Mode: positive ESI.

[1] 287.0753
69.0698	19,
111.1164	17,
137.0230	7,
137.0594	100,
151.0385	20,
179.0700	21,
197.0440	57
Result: Assigned ions: 197.0440 C9H9O5+, 179.0700 C10H11O3+, 137.0594 C8H9O2+. C12H15O8+; most likely C12H14O8 as [M+H]+. No structure assigned. Confidence 0.81. Elutes at 7.8 min.

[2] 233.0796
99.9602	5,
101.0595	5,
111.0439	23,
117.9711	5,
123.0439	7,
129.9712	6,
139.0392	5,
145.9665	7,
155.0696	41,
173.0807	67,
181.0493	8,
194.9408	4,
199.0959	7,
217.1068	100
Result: Ion formula probably C13H13O4+. The call may need more than this one scan. Elutes at 7.4 min.

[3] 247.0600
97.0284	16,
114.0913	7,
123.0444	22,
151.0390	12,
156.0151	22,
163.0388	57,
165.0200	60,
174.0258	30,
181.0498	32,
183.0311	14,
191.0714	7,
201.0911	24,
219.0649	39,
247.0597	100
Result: Losses from the precursor: CO to 219.0649. Fragment formulas: 219.0649 C12H11O4+, 163.0388 C9H7O3+. Ion formula probably C13H11O5+. Confidence 0.84. Elutes at 7.3 min.

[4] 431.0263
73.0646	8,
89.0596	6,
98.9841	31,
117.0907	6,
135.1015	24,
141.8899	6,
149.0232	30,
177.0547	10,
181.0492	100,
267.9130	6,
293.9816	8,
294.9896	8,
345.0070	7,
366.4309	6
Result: By mass alone: 135.1015 C6H15O3+, 89.0596 C4H9O2+. Elutes at 7.4 min.

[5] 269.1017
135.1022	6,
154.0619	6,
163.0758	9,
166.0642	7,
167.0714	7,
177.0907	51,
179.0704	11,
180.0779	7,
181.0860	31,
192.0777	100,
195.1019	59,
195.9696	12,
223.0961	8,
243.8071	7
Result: Losses from the precursor: C2H2O3 to 195.1019. Fragments: 195.1019 C11H15O3+, 181.0860 C10H13O3+, 179.0704 C10H11O3+, 177.0907 C11H13O2+. Ion formula probably C13H17O6+. Confidence 0.87. Elutes at 7.1 min.
Candidates for C13H16O6 [M+H]+, with the chance of each: 2-(3,4-dimethoxy-2-methylphenyl)-2-methylpropanedioic acid, COc1ccc(C(C)(C(=O)O)C(=O)O)c(C)c1OC (0.09); adamantane-1,3,5-tricarboxylic acid, O=C(O)C12CC3CC(C(=O)O)(C1)CC(C(=O)O)(C3)C2 (0.05); none of these (0.86)

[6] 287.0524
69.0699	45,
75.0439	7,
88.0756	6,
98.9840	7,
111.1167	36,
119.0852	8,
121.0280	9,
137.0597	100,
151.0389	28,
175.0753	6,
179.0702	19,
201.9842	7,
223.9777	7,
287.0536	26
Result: By mass alone: 119.0852 C9H11+, 88.0756 C4H10NO+, 75.0439 C3H7O2+, 69.0699 C5H9+. Elutes at 7.6 min.

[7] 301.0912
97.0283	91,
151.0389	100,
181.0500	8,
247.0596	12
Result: Losses from the precursor: 3 H2O to 247.0596. Peaks explained: 247.0596 C13H11O5+, 181.0500 C9H9O4+, 151.0389 C8H7O3+, 97.0283 C5H5O2+. Ion formula probably C13H17O8+. Confidence 0.81. Elutes at 7.3 min.

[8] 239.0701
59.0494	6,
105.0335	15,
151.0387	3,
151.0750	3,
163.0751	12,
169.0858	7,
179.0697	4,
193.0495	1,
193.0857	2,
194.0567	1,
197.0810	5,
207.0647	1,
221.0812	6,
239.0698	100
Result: Main product ions: 151.0387 C8H7O3+, 105.0335 C7H5O+. Ion formula probably C15H11O3+. Elutes at 7.8 min.

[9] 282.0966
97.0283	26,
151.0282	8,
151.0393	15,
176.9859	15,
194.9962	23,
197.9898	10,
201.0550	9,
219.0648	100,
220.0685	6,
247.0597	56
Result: Losses from the precursor: H2O + NH3 to 247.0597. Peaks explained: 247.0597 C13H11O5+, 219.0648 C12H11O4+, 201.0550 C12H9O3+, 151.0393 C8H7O3+, 97.0283 C5H5O2+. Ion formula probably C13H16NO6+. Confidence 0.64. Elutes at 7.6 min.

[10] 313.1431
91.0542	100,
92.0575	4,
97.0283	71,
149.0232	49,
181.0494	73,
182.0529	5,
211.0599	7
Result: Fragments: 181.0494 C9H9O4+, 91.0542 C7H7+. Likely Benzyl butyl phthalate, CCCCOC(=O)c1ccccc1C(=O)OCc1ccccc1 or a close isomer (C19H20O4, [M+H]+). Likely class: Benzene and substituted derivatives. Confidence 0.82. Elutes at 7.3 min.
Candidates for C19H20O4 [M+H]+, with the chance of each: Benzyl butyl phthalate, CCCCOC(=O)c1ccccc1C(=O)OCc1ccccc1 (0.82); none of these (0.18)

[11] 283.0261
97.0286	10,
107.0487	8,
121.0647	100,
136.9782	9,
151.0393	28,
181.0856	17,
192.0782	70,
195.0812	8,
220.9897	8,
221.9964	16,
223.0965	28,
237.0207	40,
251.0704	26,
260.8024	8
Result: Losses from the precursor: CH2O2 to 237.0207. By mass alone: 97.0286 C5H5O2+. Elutes at 8.0 min.

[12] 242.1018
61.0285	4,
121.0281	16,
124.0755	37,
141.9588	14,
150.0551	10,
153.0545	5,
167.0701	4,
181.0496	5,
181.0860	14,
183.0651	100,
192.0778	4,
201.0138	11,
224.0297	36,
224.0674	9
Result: Assigned ions: 183.0651 C9H11O4+, 181.0860 C10H13O3+, 124.0755 C7H10NO+, 121.0281 C7H5O2+. Ion formula probably C11H16NO5+. Confidence 0.85. Elutes at 7.6 min.

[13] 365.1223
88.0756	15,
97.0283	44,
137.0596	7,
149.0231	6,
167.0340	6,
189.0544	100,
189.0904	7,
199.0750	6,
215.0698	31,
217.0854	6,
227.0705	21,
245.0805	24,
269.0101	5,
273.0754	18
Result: Assigned ions: 215.0698 C13H11O3+, 189.0544 C11H9O3+, 97.0283 C5H5O2+. Ion formula probably C18H21O8+. Confidence 0.51. Elutes at 7.7 min.

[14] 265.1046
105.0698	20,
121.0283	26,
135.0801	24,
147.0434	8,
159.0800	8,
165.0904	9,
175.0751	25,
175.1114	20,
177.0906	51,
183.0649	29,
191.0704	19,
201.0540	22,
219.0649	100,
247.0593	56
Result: C12H18NaO5+; most likely C12H18O5 as [M+Na]+. No structure assigned. This ion alone may not settle the call. Confidence 0.77. Elutes at 7.7 min.

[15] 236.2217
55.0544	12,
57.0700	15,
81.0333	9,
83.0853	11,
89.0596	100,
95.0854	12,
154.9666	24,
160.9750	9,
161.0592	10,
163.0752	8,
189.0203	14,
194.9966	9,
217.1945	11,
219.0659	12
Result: Peaks explained: 95.0854 C7H11+, 57.0700 C4H9+, 55.0544 C4H7+. Ion formula probably C12H30NO3+. Confidence 0.69. Elutes at 7.6 min.

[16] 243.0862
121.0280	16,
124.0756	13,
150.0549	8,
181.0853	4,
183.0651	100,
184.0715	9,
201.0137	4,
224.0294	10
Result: Losses from the precursor: C2H4O2 to 183.0651. Assigned ions: 183.0651 C9H11O4+, 181.0853 C10H13O3+, 121.0280 C7H5O2+. Ion formula probably C11H15O6+. Confidence 0.83. Elutes at 7.6 min.

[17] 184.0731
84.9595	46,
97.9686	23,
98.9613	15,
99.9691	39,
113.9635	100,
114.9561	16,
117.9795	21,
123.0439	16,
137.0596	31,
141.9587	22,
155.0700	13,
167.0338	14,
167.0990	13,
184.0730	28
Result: Ion formula probably C5H15NO4P+. The call may need more than this one scan. Much of the strong signal is not assigned to this ion. Elutes at 8.0 min.

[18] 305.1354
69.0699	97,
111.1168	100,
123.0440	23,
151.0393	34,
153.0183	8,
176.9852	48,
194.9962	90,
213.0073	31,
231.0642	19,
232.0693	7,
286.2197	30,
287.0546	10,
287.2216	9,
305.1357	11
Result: Fragments: 153.0183 C7H5O4+, 151.0393 C8H7O3+, 123.0440 C7H7O2+, 111.1168 C8H15+, 69.0699 C5H9+. Ion formula probably C15H22NaO5+. Confidence 0.78. Elutes at 7.5 min.

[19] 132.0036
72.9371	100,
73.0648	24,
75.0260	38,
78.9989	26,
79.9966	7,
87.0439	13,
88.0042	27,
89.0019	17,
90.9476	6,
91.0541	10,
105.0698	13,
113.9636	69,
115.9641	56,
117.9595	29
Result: Unassigned. Elutes at 7.3 min.

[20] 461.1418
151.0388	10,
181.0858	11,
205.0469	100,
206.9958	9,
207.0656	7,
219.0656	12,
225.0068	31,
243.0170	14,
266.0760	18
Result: C21H26NaO10+; most likely C21H26O10 as [M+Na]+. No structure assigned. This ion alone may not settle the call. Confidence 0.86. Elutes at 7.8 min.

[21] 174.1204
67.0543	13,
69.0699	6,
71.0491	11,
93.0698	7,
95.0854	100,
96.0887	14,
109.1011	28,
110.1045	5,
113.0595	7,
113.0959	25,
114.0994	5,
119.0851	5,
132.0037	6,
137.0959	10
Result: C9H17O3+; most likely C9H16O3 as [M+H]+. No structure assigned. What was isolated is the M+1 isotope of that ion. Confidence 0.90. Elutes at 7.2 min.

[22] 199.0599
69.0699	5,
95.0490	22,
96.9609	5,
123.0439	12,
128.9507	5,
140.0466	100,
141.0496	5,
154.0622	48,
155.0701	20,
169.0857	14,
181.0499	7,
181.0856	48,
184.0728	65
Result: Losses from the precursor: CO2 to 155.0701. By mass alone: 69.0699 C5H9+. Elutes at 8.0 min.

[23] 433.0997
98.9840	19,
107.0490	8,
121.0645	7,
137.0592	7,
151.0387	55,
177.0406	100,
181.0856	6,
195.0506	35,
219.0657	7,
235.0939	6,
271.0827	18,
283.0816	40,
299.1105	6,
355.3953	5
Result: Candidate ion formulas, none certain: C21H18N2NaO7+, score 0.12. Elutes at 8.0 min.

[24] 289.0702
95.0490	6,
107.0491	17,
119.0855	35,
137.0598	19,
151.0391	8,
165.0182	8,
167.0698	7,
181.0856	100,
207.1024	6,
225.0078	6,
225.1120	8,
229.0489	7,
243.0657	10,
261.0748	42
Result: Losses from the precursor: CO to 261.0748, CH2O2 to 243.0657. Peaks explained: 261.0748 C14H13O5+, 137.0598 C8H9O2+, 107.0491 C7H7O+. The ion is C15H13O6+. Elutes at 8.0 min.

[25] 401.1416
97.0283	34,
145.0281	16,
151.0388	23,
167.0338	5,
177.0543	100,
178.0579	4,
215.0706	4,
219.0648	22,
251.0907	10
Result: Fragment formulas: 177.0543 C10H9O3+, 151.0388 C8H7O3+, 97.0283 C5H5O2+. Ion formula probably C18H25O10+. Confidence 0.51. Elutes at 7.9 min.

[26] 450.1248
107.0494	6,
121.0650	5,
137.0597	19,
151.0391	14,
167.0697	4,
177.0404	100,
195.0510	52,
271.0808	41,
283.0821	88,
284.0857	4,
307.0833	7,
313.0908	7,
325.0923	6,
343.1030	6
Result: By mass alone: 121.0650 C8H9O+, 107.0494 C7H7O+. Elutes at 7.9 min.

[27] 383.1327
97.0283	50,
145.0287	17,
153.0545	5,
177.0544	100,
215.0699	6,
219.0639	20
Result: Candidate ion formulas, none certain: C18H23O9+, score 0.77. If right, neutral C18H22O9, [M+H]+. Under C18H23O9+: assigned ions: 219.0639 C12H11O4+, 215.0699 C13H11O3+, 177.0544 C10H9O3+, 153.0545 C8H9O3+, 145.0287 C9H5O2+, 97.0283 C5H5O2+. Elutes at 7.6 min.

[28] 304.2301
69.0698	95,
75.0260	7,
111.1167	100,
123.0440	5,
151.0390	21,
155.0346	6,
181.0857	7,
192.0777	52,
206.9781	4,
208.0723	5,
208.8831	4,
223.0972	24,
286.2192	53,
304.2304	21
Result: Losses from the precursor: H2O to 286.2192. By mass alone: 111.1167 C8H15+, 69.0698 C5H9+. Candidate ion formulas, none certain: C16H34NO2S+, score 0.46. Elutes at 7.2 min.

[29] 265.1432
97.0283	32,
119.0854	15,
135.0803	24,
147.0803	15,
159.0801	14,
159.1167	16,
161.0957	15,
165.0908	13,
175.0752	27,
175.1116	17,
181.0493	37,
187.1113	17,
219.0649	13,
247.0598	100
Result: Losses from the precursor: C6H10O4 to 119.0854. Peaks explained: 181.0493 C9H9O4+, 175.0752 C11H11O2+, 97.0283 C5H5O2+. C15H21O4+; most likely C15H20O4 as [M+H]+. No structure assigned. Confidence 0.94. Elutes at 7.5 min.

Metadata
Organisms in the study include: Aspergillaceae sp., Meruliaceae sp.
Acquired on: Q Exactive Plus
Study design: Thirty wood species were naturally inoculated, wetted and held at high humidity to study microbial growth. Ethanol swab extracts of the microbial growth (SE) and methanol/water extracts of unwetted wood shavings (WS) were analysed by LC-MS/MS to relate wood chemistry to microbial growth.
Extract: 50/50 methanol/water
Material: unwetted wood shavings
Dataset: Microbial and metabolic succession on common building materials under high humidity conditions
